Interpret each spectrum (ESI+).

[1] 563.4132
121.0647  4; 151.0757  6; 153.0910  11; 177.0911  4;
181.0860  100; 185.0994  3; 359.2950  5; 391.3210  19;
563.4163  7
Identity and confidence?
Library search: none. Ranked ion formulas (unconfirmed): C34H59O4S+ (score 0.17, explains 100%). Eluted at 10.2 min.

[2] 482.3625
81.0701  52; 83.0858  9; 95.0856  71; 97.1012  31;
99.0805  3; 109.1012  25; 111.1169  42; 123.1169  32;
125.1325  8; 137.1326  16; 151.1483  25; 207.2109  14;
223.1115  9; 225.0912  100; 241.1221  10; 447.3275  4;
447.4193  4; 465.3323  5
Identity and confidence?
Ion C31H48NO3+, likely [M+NH4]+ of C31H44O3; structure open. (p = 0.86). Eluted at 10.3 min.
Assigned peaks: m/z 81.0701 C6H9+; m/z 83.0858 C6H11+; m/z 95.0856 C7H11+; m/z 97.1012 C7H13+; m/z 109.1012 C8H13+; m/z 111.1169 C8H15+; m/z 123.1169 C9H15+; m/z 125.1325 C9H17+; m/z 137.1326 C10H17+; m/z 151.1483 C11H19+; m/z 207.2109 C15H27+; m/z 223.1115 C16H15O+; m/z 225.0912 C15H13O2+; m/z 241.1221 C16H17O2+

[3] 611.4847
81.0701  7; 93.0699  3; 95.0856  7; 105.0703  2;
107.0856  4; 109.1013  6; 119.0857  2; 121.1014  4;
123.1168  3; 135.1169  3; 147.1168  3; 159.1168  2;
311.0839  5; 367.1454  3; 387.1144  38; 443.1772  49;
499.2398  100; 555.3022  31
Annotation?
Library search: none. Formula: undetermined. Small ions: 109.1013 C8H13+, 95.0856 C7H11+, 81.0701 C6H9+. Eluted at 10.3 min.

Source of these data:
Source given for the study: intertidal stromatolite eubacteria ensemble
Acquired on: Q Exactive
Preparation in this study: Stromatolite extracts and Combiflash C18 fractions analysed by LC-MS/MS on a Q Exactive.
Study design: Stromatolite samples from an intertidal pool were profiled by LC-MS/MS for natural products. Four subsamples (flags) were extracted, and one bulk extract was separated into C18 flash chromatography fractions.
This injection: setting: intertidal pool
Study: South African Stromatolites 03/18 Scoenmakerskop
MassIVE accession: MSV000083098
